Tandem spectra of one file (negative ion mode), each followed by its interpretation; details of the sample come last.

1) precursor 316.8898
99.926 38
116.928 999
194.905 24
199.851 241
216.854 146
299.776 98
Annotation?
Reads as inorganic or metal-containing ion. The spectrum may be mixed. Retention time: 20.1 min. CE 40.

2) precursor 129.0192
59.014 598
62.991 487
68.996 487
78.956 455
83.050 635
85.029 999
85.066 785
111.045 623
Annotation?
Composition C5H5O4-; not identified further. The spectrum may be mixed. Retention time: 20.1 min. CE 40.

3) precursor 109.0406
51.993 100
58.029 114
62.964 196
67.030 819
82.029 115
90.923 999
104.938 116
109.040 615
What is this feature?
Ion C5H5N2O-, likely [M-H]- of C5H6N2O; structure open. Retention time: 20.2 min. CE 40.

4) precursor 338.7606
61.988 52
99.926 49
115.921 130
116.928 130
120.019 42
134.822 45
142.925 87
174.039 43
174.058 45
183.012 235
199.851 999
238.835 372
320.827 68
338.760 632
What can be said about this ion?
Reads as inorganic or metal-containing ion. Retention time: 20.2 min. CE 40.

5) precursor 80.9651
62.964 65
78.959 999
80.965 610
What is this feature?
Reads as inorganic or metal-containing ion. The spectrum may be mixed. Retention time: 20.2 min. CE 40.

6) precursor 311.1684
90.113 28
183.012 448 C8H7O3S- loss of C9H20
184.020 59 C8H8O3S-•
209.832 33
269.338 32
311.169 999 C17H27O3S- precursor
Which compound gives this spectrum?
Best ion formula, uncertain: C17H27O3S-. Retention time: 20.2 min. CE 40.

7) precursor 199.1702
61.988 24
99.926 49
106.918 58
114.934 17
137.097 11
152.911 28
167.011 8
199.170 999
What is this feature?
Composition C12H23O2-; not identified further. Retention time: 20.2 min. CE 40.

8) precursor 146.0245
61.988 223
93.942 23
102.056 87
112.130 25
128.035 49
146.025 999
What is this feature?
Not annotated. Retention time: 20.3 min. CE 40.

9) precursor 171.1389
96.960 9
112.053 6
127.077 57 C7H11O2- loss of C3H8
127.113 13 C8H15O- loss of C2H4O
161.824 6
171.139 999 C10H19O2- precursor
What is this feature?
Ion C10H19O2-, likely [M-H]- of C10H20O2; structure open. Retention time: 20.4 min. CE 40.

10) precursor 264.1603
54.918 40
58.930 34
67.028 35
154.003 40
178.051 676 C9H8NO3- loss of C6H14
179.059 75 C9H9NO3-•
253.821 34
264.160 999 C15H22NO3- precursor
Identity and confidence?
Best ion formula, uncertain: C15H22NO3-. Retention time: 20.4 min. CE 40.

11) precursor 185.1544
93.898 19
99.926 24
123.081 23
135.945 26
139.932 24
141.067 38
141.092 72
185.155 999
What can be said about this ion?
Ion C11H21O2-, likely [M-H]- of C11H22O2; structure open. Retention time: 20.4 min. CE 40.

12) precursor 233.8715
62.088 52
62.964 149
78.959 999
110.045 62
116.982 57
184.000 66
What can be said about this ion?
Reads as inorganic or metal-containing ion. Retention time: 20.4 min. CE 40.

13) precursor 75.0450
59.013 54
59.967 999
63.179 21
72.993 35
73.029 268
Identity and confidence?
Ion C3H7O2-, likely [M-H]- of C3H8O2; structure open. The spectrum may be mixed. Retention time: 20.4 min. CE 40.

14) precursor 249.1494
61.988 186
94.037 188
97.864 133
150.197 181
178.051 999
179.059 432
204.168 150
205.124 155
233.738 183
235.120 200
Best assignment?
Best ion formula, uncertain: C15H21O3-. Much of the strong signal is not assigned to this ion. The spectrum may be mixed. Retention time: 20.5 min. CE 40.

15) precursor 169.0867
86.006 27
90.107 28
120.850 26
125.061 33
125.097 999 C8H13O- loss of CO2
153.968 26
169.086 129 C9H13O3- precursor
What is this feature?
Ion C9H13O3-, likely [M-H]- of C9H14O3; structure open. A better scan would help confirm this. The spectrum may be mixed. Retention time: 20.5 min. CE 40.
Ranked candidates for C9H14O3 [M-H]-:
1,2,2-trimethyl-4-oxocyclopentane-1-carboxylic acid, CC1(C)CC(=O)CC1(C)C(=O)O 0.11
CC(=O)C1CC(C(=O)O)C1(C)C 0.06
2,2-dimethyl-4-oxocyclohexane-1-carboxylic acid, CC1(C)CC(=O)CCC1C(=O)O 0.03
not listed 0.80

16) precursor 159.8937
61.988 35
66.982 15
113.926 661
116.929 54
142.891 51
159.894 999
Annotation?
Reads as inorganic or metal-containing ion. The spectrum may be mixed. Retention time: 20.5 min. CE 40.

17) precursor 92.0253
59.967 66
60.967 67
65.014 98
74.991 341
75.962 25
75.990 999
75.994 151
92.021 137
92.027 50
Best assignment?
Composition C4H2N3-; not identified further. May be an in-source fragment. Much of the strong signal is not assigned to this ion. The spectrum may be mixed. Retention time: 20.6 min. CE 40.

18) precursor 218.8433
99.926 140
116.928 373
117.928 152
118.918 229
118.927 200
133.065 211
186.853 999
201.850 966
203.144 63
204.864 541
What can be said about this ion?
Reads as inorganic or metal-containing ion. The spectrum may be mixed. Retention time: 20.6 min. CE 40.

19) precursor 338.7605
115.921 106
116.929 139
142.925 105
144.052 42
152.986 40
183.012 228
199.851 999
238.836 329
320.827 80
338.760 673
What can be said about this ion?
Reads as inorganic or metal-containing ion. Retention time: 20.6 min. CE 40.

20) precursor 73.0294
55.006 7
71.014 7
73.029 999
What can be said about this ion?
Best ion formula, uncertain: C3H5O2-. May be an in-source fragment. Retention time: 20.7 min. CE 40.

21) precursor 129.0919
57.034 23 C3H5O- loss of C4H8O
59.013 17 C2H3O2- loss of C5H10
85.066 17 C5H9O- loss of C2H4O
129.092 999 C7H13O2- precursor
What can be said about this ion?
Ion C7H13O2-, likely [M-H]- of C7H14O2; structure open. Retention time: 20.7 min. CE 40.
Ranked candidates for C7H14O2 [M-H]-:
Isoamyl acetate, CC(=O)OCCC(C)C 0.15
2-methylbutyl acetate, CCC(C)COC(C)=O 0.05
Duplicate orcinol, CC1CC(O)CC(O)C1 0.04
not listed 0.76

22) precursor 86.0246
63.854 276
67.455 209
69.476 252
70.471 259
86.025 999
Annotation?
Composition C3H4NO2-; not identified further. Another ion of the same compound would help confirm this. The spectrum may be mixed. Retention time: 20.7 min. CE 40.

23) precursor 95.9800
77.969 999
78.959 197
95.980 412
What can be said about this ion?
Reads as inorganic or metal-containing ion. Retention time: 20.8 min. CE 40.

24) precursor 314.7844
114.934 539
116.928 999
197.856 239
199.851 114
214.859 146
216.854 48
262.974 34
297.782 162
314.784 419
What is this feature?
Reads as inorganic or metal-containing ion. Retention time: 20.8 min. CE 40.

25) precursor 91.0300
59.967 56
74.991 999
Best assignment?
Best ion formula, uncertain: C5H3N2-. Another ion of the same compound would help confirm this. Much of the strong signal is not assigned to this ion. The spectrum may be mixed. Retention time: 20.9 min. CE 40.

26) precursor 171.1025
57.034 48 C3H5O- loss of C6H10O2
59.014 98 C2H3O2- loss of C7H12O
96.960 124
109.066 97 C7H9O- loss of C2H6O2
127.076 508 C7H11O2- loss of C2H4O
127.112 141 C8H15O- loss of CO2
153.092 56 C9H13O2- loss of H2O
171.104 999 C9H15O3- precursor
Identity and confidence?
Composition C9H15O3-; not identified further. A better scan would help confirm this. The spectrum may be mixed. Retention time: 20.9 min. CE 40.

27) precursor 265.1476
72.030 20
79.958 21
96.960 999 HO4S- loss of C12H24
99.079 29
164.896 35
179.053 36
216.057 27
265.147 938 C12H25O4S- precursor
Annotation?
Ion C12H25O4S-, likely [M-H]- of C12H26O4S; structure open. Class: Organic sulfuric acids and derivatives. Retention time: 20.9 min. CE 40.
Ranked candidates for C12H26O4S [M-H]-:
Dodecyl sulfate, CCCCCCCCCCCCOS(=O)(=O)O 0.30
dodecan-5-yl hydrogen sulfate, CCCCCCCC(CCCC)OS(=O)(=O)O 0.05
dodecan-6-yl hydrogen sulfate, CCCCCCC(CCCCC)OS(=O)(=O)O 0.04
7-methylundecyl hydrogen sulfate, CCCCC(C)CCCCCCOS(=O)(=O)O 0.04
2-methylundecyl hydrogen sulfate, CCCCCCCCCC(C)COS(=O)(=O)O 0.03
not listed 0.54

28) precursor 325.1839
142.137 31
159.099 27
183.012 407 C8H7O3S- loss of C10H22
197.028 92 C9H9O3S- loss of C9H20
245.784 28
325.184 999 C18H29O3S- precursor
What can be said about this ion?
Tentatively Dodecylbenzenesulfonic acid, CCCCCCCCCCCCc1ccc(S(=O)(=O)O)cc1 or a related isomer (C18H30O3S, [M-H]-). Class: Benzene and substituted derivatives. Retention time: 20.9 min. CE 40.
Ranked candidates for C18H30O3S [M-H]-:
Dodecylbenzenesulfonic acid, CCCCCCCCCCCCc1ccc(S(=O)(=O)O)cc1 0.51
4-dodecan-3-ylbenzenesulfonic acid, CCCCCCCCCC(CC)c1ccc(S(=O)(=O)O)cc1 0.08
2-dodecylbenzenesulfonic acid, CCCCCCCCCCCCc1ccccc1S(=O)(=O)O 0.04
not listed 0.37

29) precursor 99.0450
57.034 999 C3H5O- loss of C2H2O
58.030 211
66.885 137
80.963 456
99.045 981 C5H7O2- precursor
What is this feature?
Ion C5H7O2-, likely [M-H]- of C5H8O2; structure open. The spectrum may be mixed. Retention time: 21.0 min. CE 40.

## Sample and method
Instrument: Thermo Q Exactive HF-X Orbitrap
Sample: run type: pooled QC; method: data-dependent MS/MS, negative mode; chromatography: HILIC; SeQuant ZIC- pHILIC (150 x 2.1mm,5um); material: Brain
Title: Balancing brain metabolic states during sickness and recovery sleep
